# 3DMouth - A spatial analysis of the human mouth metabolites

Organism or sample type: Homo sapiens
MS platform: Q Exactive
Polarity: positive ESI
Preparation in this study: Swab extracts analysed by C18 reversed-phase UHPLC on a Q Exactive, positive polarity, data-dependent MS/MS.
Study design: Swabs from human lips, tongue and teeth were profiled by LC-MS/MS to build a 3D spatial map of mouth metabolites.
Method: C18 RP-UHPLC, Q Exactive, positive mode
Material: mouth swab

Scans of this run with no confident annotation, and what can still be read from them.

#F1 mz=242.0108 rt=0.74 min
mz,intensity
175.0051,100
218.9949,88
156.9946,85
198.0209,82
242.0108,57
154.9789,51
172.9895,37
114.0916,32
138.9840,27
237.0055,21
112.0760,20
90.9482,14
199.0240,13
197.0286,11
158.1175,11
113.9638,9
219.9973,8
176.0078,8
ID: Reads as iron adduct ion (FeC8H12NO4+).

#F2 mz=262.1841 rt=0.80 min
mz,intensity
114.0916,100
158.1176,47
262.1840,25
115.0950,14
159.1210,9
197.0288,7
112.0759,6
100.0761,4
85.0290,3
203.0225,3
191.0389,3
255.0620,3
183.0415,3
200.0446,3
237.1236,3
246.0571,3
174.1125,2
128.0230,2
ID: Ion formula probably C12H25N2O4+. What was isolated is the M+1 isotope of that ion.

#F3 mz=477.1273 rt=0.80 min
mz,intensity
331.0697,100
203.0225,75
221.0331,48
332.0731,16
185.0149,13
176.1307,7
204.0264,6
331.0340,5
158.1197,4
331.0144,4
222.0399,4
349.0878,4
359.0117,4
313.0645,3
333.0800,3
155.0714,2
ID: Reads as metal adduct ion.

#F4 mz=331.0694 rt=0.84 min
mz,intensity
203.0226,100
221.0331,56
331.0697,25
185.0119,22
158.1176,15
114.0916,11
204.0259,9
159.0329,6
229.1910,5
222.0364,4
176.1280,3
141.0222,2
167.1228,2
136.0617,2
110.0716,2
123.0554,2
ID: Neutral losses: C6H10O4 to 185.0119. Formula candidates: C12H16N2O7P+, score 0.81; C13H16ClN2O6+, score 0.18. If right, neutral C12H15N2O7P, [M+H]+. If C12H16N2O7P+: assigned ions: 221.0331 C6H10N2O5P+, 203.0226 C6H8N2O4P+, 185.0119 C6H6N2O3P+, 114.0916 C6H12NO+. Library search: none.

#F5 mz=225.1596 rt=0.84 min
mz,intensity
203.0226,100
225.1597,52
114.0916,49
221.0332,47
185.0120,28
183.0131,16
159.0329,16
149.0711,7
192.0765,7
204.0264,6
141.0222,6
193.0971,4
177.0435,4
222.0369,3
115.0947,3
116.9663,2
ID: Likely formula C12H20N2O2 ([M+H]+, ion C12H21N2O2+). Some main peaks are unassigned, so the spectrum may be mixed.

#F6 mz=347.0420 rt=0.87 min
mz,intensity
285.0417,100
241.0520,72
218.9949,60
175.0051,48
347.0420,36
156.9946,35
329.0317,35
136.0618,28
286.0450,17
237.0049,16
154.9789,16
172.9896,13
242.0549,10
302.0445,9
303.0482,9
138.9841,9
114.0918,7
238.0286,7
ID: Reads as metal adduct ion.

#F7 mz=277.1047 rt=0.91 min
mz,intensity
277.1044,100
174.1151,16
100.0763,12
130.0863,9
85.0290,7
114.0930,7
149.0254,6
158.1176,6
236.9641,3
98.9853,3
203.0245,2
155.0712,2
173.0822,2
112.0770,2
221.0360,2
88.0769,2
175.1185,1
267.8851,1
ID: Ion formula probably C10H22KO6+. Another ion of the same compound would help confirm this.

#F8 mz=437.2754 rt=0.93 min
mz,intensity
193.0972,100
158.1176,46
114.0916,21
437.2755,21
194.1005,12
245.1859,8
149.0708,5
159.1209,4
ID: Ion formula probably C22H37N4O5+.
Peak assignments: 114.0916 = C6H12NO+; 149.0708 = C8H9N2O+; 158.1176 = C8H16NO2+; 193.0972 = C10H13N2O2+; 245.1859 = C12H25N2O3+ (C10H12N2O2 lost); 437.2755 = C22H37N4O5+ precursor

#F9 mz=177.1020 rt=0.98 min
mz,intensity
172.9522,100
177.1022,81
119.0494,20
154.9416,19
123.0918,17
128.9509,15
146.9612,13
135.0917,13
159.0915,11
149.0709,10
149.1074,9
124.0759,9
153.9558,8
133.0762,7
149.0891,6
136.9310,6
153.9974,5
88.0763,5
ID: Likely formula C10H12N2O ([M+H]+, ion C10H13N2O+).

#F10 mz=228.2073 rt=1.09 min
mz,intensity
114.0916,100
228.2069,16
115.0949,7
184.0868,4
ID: Ion formula probably C12H26N3O+.
Peak assignments: 114.0916 = C6H12NO+ (C6H14N2 lost); 228.2069 = C12H26N3O+ precursor

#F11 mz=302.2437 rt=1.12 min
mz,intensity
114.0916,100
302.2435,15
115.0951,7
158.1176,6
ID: Formula candidates: C15H32N3O3+, score 0.77. If right, neutral C15H31N3O3, [M+H]+. If C15H32N3O3+: peaks explained: 158.1176 C8H16NO2+, 114.0916 C6H12NO+. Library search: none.

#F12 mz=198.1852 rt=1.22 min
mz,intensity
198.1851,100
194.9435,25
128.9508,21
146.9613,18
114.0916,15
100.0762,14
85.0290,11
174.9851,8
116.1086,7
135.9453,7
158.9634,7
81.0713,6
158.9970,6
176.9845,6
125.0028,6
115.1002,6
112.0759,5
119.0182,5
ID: Ion formula probably C12H24NO+.

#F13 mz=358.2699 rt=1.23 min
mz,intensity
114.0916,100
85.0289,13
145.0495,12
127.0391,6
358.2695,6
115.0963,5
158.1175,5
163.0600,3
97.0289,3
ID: Formula candidates: C18H36N3O4+, score 0.75. If right, neutral C18H35N3O4, [M+H]+. If C18H36N3O4+: peaks explained: 158.1175 C8H16NO2+, 145.0495 C6H9O4+, 127.0391 C6H7O3+, 114.0916 C6H12NO+, 85.0289 C4H5O2+. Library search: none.

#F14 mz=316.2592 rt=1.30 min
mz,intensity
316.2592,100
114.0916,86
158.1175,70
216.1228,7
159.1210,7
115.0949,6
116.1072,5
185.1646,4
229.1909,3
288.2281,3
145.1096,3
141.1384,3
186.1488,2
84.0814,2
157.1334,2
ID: Formula candidates: C16H34N3O3+, score 0.33. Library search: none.

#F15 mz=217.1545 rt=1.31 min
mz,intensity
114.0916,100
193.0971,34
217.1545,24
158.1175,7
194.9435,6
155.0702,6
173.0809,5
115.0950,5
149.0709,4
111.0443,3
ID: Likely formula C10H20N2O3 ([M+H]+, ion C10H21N2O3+). Class: Carboxylic acids and derivatives.
Peak assignments: 114.0916 = C6H12NO+ (C4H9NO2 lost); 158.1175 = C8H16NO2+ (C2H5NO lost); 217.1545 = C10H21N2O3+ precursor
